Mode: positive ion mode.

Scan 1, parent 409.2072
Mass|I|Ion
70.065|47.51|C4H8N+
72.080|20.15|C4H10N+
74.060|6.01|C3H8NO+
84.044|8.86|C4H6NO+
84.080|44.04|C5H10N+
86.096|17.14|C5H12N+
110.071|13.44|C5H8N3+
122.071|25.22|C6H8N3+
129.102|64.89|C6H13N2O+
136.075|7.89|C8H10NO+
138.052|27.71|C5H9NNaO2+
195.111|5.36|C8H16N2NaO2+
197.089|37.96|C7H14N2NaO3+
209.090|36.52|C8H14N2NaO3+
226.118|9.20|C10H16N3O3+
241.116|26.05|C9H18N2NaO4+
262.150|9.84|
294.143|91.36|C12H21N3NaO4+
308.158|11.46|C13H23N3NaO4+
338.168|52.15|C14H25N3NaO5+ (C3H5NO lost)
365.179|45.04|C15H26N4NaO5+ (C2H4O lost)
409.206|100.00|C17H30N4NaO6+ (precursor)
Assignment: C17H30N4NaO6+; most likely C17H30N4O6 as [M+Na]+. No structure assigned. Estimated probability 0.83. RT = 1.9 min.
Chance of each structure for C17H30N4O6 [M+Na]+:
  CC(NC(=O)C1CCCN1C(=O)C(NC(=O)C(N)C(C)O)C(C)C)C(=O)O (in silico): 0.12
  CC(C)C(NC(=O)C(N)C(C)O)C(=O)N1CCCC1C(=O)N(C)CC(=O)O: 0.06
  none of these: 0.82

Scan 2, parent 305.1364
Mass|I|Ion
70.065|47.68|C4H8N+
72.081|10.55|C4H10N+
78.046|7.97|C6H6+•
82.945|6.67|
84.044|26.76|C4H6NO+
84.081|38.77|C5H10N+
86.096|29.83|C5H12N+
106.041|9.55|C7H6O+•
110.071|53.42|
120.081|12.26|C8H10N+
122.060|20.24|C7H8NO+
122.071|6.75|
129.102|10.28|C6H13N2O+
136.039|9.65|C7H6NO2+
152.057|19.09|
165.066|43.80|C8H9N2O2+
245.115|11.12|
255.099|28.91|
273.110|12.44|
274.999|9.82|
287.126|73.63|
305.136|100.00|C12H21N2O7+ (precursor)
Assignment: Best ion formula, uncertain: C12H21N2O7+. This scan alone may not settle the call. Estimated probability 0.53. RT = 1.9 min

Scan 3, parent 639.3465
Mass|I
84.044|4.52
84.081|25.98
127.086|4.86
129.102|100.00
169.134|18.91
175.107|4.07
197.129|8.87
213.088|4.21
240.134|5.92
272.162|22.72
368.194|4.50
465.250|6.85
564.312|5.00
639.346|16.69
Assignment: Fragments with one fitting formula: 169.134 C9H17N2O+, 129.102 C6H13N2O+, 84.081 C5H10N+. No confident formula. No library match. RT = 1.9 min

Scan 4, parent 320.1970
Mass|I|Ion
60.044|19.24|C2H6NO+
69.070|6.13|C5H9+
70.065|47.95|C4H8N+
72.081|15.26|C4H10N+
74.060|13.37|C3H8NO+
84.044|7.31|C4H6NO+
84.081|28.20|C5H10N+
85.076|7.10|C4H9N2+
86.096|84.72|C5H12N+
87.055|12.35|C3H7N2O+
110.071|23.32|C5H8N3+
114.091|11.16|C6H12NO+
122.071|6.09|C6H8N3+
128.107|13.24|C7H14NO+
129.102|13.35|C6H13N2O+
173.129|100.00|C8H17N2O2+
188.094|7.53|
189.103|14.04|C11H13N2O+
198.160|7.78|C10H20N3O+
233.057|6.93|
302.186|6.06|C17H24N3O2+ (H2O lost)
320.198|8.69|C17H26N3O3+ (precursor)
Assignment: Best ion formula, uncertain: C17H26N3O3+. This scan alone may not settle the call. Estimated probability 0.80. RT = 1.9 min

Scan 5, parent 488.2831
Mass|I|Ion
70.065|100.00|C4H8N+
72.081|43.41|C4H10N+
84.044|17.03|C4H6NO+
84.081|31.79|C5H10N+
86.096|28.49|C5H12N+
110.071|10.27|C5H8N3+
115.087|17.46|C5H11N2O+
122.072|10.09|C6H8N3+
129.102|40.82|C6H13N2O+
141.103|8.81|C7H13N2O+
147.113|8.66|C6H15N2O2+
169.098|9.19|C8H13N2O2+
183.150|10.15|C10H19N2O+
225.172|22.35|
244.072|16.15|C12H10N3O3+
244.167|8.18|
255.042|8.59|
255.110|15.03|
288.158|8.73|
369.122|36.52|
373.258|9.59|
387.132|26.64|
Assignment: C20H38N7O7+; most likely C20H37N7O7 as [M+H]+. No structure assigned. This scan alone may not settle the call. Estimated probability 0.80. RT = 1.9 min

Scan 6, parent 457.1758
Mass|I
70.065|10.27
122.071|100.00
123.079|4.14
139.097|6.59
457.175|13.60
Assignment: Fragments with one fitting formula: 139.097 C6H11N4+, 122.071 C6H8N3+, 70.065 C4H8N+. Candidate ion formulas, none certain: C19H29N4O7S+ 0.26. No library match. RT = 1.9 min

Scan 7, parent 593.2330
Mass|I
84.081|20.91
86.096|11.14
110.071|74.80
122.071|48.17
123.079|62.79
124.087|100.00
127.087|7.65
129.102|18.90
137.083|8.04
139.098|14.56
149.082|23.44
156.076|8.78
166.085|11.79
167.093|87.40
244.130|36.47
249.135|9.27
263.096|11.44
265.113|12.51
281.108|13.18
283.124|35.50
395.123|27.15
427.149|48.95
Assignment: Fragments with one fitting formula: 156.076 C6H10N3O2+, 149.082 C7H9N4+, 139.098 C6H11N4+, 129.102 C6H13N2O+, 127.087 C6H11N2O+, 124.087 C6H10N3+, 122.071 C6H8N3+, 110.071 C5H8N3+, 86.096 C5H12N+, 84.081 C5H10N+. No confident formula. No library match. RT = 1.9 min

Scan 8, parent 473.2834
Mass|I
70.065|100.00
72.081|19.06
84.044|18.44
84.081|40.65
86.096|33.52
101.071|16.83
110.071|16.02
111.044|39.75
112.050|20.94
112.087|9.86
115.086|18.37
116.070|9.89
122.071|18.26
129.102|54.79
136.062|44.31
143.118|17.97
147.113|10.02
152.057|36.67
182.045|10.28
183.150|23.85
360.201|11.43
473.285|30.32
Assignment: Fragments with one fitting formula: 147.113 C6H15N2O2+, 143.118 C7H15N2O+, 136.062 C5H6N5+, 129.102 C6H13N2O+, 122.071 C6H8N3+, 116.070 C5H10NO2+, 115.086 C5H11N2O+, 112.087 C5H10N3+, 112.050 C4H6N3O+, 111.044 C6H7O2+, 110.071 C5H8N3+, 101.071 C4H9N2O+, 86.096 C5H12N+, 84.081 C5H10N+, 84.044 C4H6NO+, 72.081 C4H10N+, 70.065 C4H8N+. No confident formula. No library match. RT = 1.9 min

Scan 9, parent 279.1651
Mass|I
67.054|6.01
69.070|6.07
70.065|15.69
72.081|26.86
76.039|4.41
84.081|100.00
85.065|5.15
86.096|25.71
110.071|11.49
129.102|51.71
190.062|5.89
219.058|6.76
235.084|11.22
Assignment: Fragments with one fitting formula: 129.102 C6H13N2O+, 110.071 C5H8N3+, 86.096 C5H12N+, 84.081 C5H10N+, 72.081 C4H10N+, 70.065 C4H8N+, 69.070 C5H9+, 67.054 C5H7+. No confident formula. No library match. RT = 1.9 min

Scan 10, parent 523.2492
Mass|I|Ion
70.065|72.17|C4H8N+
72.081|13.15|C4H10N+
84.044|9.01|C4H6NO+
84.081|27.39|C5H10N+
86.060|15.83|C4H8NO+
86.096|26.59|C5H12N+
110.071|19.25|C5H8N3+
120.081|9.00|C8H10N+
122.072|13.90|C6H8N3+
129.102|43.38|C6H13N2O+
156.077|10.30|C6H10N3O2+
166.053|9.56|C11H6N2+•
277.164|15.75|
279.138|9.83|
293.160|28.88|
321.155|41.65|
339.165|23.21|
418.209|11.70|C20H28N5O5+
436.219|33.84|C20H30N5O6+ (CH6NNaO2 lost)
461.253|16.27|
505.239|10.73|C21H34N6NaO7+ (H2O lost)
523.251|100.00|C21H36N6NaO8+ (precursor)
Assignment: C21H36N6NaO8+; most likely C21H36N6O8 as [M+Na]+. No structure assigned. Likely class: Polypeptides. This scan alone may not settle the call. Estimated probability 0.88. RT = 1.9 min

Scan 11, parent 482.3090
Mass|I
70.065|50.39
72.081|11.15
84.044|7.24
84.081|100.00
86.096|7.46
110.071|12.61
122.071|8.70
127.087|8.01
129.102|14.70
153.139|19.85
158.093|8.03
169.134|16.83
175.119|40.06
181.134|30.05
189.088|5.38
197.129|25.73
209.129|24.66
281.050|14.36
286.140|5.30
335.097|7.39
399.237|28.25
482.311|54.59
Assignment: Fragments with one fitting formula: 169.134 C9H17N2O+, 153.139 C9H17N2+, 129.102 C6H13N2O+, 127.087 C6H11N2O+, 122.071 C6H8N3+, 110.071 C5H8N3+, 86.096 C5H12N+, 84.081 C5H10N+, 84.044 C4H6NO+, 72.081 C4H10N+, 70.065 C4H8N+. No confident formula. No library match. RT = 1.9 min

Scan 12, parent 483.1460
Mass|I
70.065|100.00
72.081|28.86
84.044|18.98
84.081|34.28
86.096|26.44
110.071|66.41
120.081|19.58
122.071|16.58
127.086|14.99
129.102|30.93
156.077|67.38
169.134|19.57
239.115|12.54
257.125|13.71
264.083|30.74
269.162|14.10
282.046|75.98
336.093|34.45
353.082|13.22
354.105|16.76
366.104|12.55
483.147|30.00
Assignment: Fragments with one fitting formula: 169.134 C9H17N2O+, 156.077 C6H10N3O2+, 129.102 C6H13N2O+, 122.071 C6H8N3+, 120.081 C8H10N+, 110.071 C5H8N3+, 86.096 C5H12N+, 84.081 C5H10N+, 84.044 C4H6NO+, 72.081 C4H10N+, 70.065 C4H8N+. No confident formula. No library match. RT = 2.0 min

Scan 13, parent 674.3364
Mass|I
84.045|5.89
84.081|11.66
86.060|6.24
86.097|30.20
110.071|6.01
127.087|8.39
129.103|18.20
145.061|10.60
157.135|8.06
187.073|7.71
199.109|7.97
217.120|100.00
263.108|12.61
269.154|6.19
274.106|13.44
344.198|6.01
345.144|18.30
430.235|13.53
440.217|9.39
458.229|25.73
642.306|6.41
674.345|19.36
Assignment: Fragments with one fitting formula: 145.061 C5H9N2O3+, 127.087 C6H11N2O+, 110.071 C5H8N3+, 86.097 C5H12N+, 86.060 C4H8NO+, 84.081 C5H10N+, 84.045 C4H6NO+. No confident formula. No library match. RT = 2.0 min

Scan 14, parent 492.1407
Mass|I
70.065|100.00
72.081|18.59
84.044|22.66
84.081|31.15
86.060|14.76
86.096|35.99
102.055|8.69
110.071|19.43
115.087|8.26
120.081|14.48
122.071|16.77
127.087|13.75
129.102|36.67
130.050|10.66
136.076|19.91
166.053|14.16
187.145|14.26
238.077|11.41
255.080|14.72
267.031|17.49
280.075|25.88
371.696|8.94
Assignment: Fragments with one fitting formula: 136.076 C8H10NO+, 130.050 C5H8NO3+, 129.102 C6H13N2O+, 127.087 C6H11N2O+, 122.071 C6H8N3+, 120.081 C8H10N+, 115.087 C5H11N2O+, 110.071 C5H8N3+, 102.055 C4H8NO2+, 86.096 C5H12N+, 86.060 C4H8NO+, 84.081 C5H10N+, 84.044 C4H6NO+, 72.081 C4H10N+, 70.065 C4H8N+. Candidate ion formulas, none certain: C25H22N3O8+ 0.14. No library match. RT = 2.0 min

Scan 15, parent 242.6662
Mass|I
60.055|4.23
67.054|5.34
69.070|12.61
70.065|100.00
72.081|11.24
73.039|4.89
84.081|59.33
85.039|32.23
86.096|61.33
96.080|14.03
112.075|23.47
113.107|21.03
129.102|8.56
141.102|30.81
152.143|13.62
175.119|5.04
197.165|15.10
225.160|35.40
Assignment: No confident formula. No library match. RT = 2.0 min

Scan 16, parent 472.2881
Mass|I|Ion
70.065|100.00|C4H8N+
71.068|11.99|
72.081|21.97|C4H10N+
84.045|10.69|C4H6NO+
84.081|44.75|C5H10N+
86.096|42.36|C5H12N+
110.071|19.08|C5H8N3+
112.087|8.22|C5H10N3+
122.071|20.07|C6H8N3+
129.102|59.23|C6H13N2O+
141.103|23.38|C7H13N2O+
142.106|12.16|
167.082|12.12|C8H11N2O2+
169.134|10.00|C9H17N2O+
170.137|8.38|
183.124|12.00|C8H15N4O+
199.109|8.12|
227.104|8.97|C11H11N6+
229.156|8.87|C11H21N2O3+
308.209|10.00|
309.212|22.22|
372.246|13.73|
Assignment: Best ion formula, uncertain: C20H38N7O6+. This scan alone may not settle the call. Estimated probability 0.57. RT = 2.0 min

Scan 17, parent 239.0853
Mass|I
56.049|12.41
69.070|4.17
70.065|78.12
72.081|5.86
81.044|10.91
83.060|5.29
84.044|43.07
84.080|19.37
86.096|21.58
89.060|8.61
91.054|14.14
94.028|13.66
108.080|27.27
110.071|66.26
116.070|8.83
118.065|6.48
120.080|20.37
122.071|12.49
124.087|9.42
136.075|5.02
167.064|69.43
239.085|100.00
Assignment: Fragments with one fitting formula: 120.080 C8H10N+, 118.065 C8H8N+, 108.080 C7H10N+, 91.054 C7H7+, 86.096 C5H12N+, 84.080 C5H10N+, 84.044 C4H6NO+, 83.060 C4H7N2+, 81.044 C4H5N2+, 72.081 C4H10N+, 70.065 C4H8N+, 69.070 C5H9+, 56.049 C3H6N+. No confident formula. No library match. RT = 2.0 min

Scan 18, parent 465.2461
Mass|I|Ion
70.065|16.30|C4H8N+
84.044|5.15|C4H6NO+
84.081|8.51|C5H10N+
86.096|8.75|C5H12N+
110.071|100.00|C5H8N3+
116.070|5.85|C5H10NO2+
122.071|6.84|C6H8N3+
129.102|10.30|C6H13N2O+
156.077|16.64|C6H10N3O2+
187.144|13.24|C9H19N2O2+
220.097|4.48|C12H14NO3+
235.119|34.13|C11H15N4O2+
248.092|5.39|
253.130|20.14|C11H17N4O3+
290.162|6.62|C14H20N5O2+
334.188|7.00|C16H24N5O3+
352.198|25.17|C16H26N5O4+
Assignment: Best ion formula, uncertain: C21H33N6O6+. Estimated probability 0.81. RT = 2.0 min

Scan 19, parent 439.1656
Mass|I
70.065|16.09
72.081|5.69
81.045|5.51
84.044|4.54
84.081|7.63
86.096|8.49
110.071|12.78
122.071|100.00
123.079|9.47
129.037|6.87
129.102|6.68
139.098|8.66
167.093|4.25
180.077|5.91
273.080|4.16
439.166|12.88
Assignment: Fragments with one fitting formula: 139.098 C6H11N4+, 129.102 C6H13N2O+, 122.071 C6H8N3+, 110.071 C5H8N3+, 86.096 C5H12N+, 84.081 C5H10N+, 81.045 C4H5N2+, 72.081 C4H10N+, 70.065 C4H8N+. Candidate ion formulas, none certain: C19H27N4O6S+ 0.29. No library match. RT = 2.1 min

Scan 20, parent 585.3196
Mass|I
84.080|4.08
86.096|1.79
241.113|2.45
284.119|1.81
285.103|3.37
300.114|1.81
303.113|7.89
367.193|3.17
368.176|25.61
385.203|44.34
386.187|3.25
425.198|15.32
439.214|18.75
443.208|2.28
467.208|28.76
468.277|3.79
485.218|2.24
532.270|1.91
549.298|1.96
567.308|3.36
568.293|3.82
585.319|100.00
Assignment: Fragments with one fitting formula: 84.080 C5H10N+. No confident formula. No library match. RT = 2.1 min

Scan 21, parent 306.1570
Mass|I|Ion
60.044|4.51|C2H6NO+
70.065|58.15|C4H8N+
72.081|9.38|C4H10N+
76.039|5.66|C2H6NO2+
84.044|6.48|C4H6NO+
84.081|11.19|C5H10N+
85.039|5.68|C3H5N2O+
86.096|14.38|C5H12N+
98.060|13.27|C5H8NO+
110.071|8.56|C5H8N3+
125.071|16.83|C6H9N2O+
129.102|4.37|C6H13N2O+
130.050|7.96|C5H8NO3+
167.118|23.61|C9H15N2O+
177.033|13.70|
195.113|100.00|C10H15N2O2+
306.156|5.11|C14H20N5O3+ (precursor)
Assignment: Best ion formula, uncertain: C14H20N5O3+. This scan alone may not settle the call. Estimated probability 0.64. RT = 2.1 min

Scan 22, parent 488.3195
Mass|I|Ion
70.065|100.00|C4H8N+
72.081|27.73|C4H10N+
84.044|11.38|C4H6NO+
84.081|29.64|C5H10N+
86.060|9.72|C4H8NO+
86.096|82.52|C5H12N+
110.071|12.28|C5H8N3+
112.087|13.10|C5H10N3+
115.086|10.58|C5H11N2O+
122.071|20.10|C6H8N3+
129.102|50.15|C6H13N2O+
158.093|9.78|C6H12N3O2+
175.119|31.47|C6H15N4O2+
183.150|10.99|C10H19N2O+
187.145|9.71|C9H19N2O2+
225.172|26.27|C11H21N4O+
244.093|10.98|C9H14N3O5+
244.166|12.28|C11H22N3O3+
253.167|33.67|C12H21N4O2+
270.193|13.29|C12H24N5O2+
271.178|10.68|
488.321|57.81|C21H42N7O6+ (precursor)
Assignment: Best ion formula, uncertain: C21H42N7O6+. This scan alone may not settle the call. Estimated probability 0.72. RT = 2.1 min

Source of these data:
Source: Escherichia coli
MS platform: Orbitrap ID-X
Sample: extract: XAD resin; method: Orbitrap ID-X LC-MS/MS
Dataset: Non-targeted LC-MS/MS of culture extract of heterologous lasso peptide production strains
